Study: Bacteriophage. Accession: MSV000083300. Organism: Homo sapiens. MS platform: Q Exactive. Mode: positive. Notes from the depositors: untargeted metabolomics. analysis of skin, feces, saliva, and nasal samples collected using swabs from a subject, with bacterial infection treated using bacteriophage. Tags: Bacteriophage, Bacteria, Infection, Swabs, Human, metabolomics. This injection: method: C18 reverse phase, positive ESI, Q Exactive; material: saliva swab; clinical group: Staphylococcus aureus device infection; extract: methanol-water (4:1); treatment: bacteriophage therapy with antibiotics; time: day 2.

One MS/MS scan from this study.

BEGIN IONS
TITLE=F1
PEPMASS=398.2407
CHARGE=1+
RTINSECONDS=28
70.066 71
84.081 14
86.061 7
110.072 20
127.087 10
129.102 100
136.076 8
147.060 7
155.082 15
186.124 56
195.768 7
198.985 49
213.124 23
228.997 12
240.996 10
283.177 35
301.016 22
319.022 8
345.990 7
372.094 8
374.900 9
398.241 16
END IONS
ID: Small ions: 155.082 C7H11N2O2+, 136.076 C8H10NO+, 129.102 C6H13N2O+, 127.087 C6H11N2O+, 110.072 C5H8N3+, 86.061 C4H8NO+, 84.081 C5H10N+, 70.066 C4H8N+. Commonly read as 110.072 (histidine immonium), 70.066 (proline immonium), though other structures fit. No formula scored well. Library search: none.
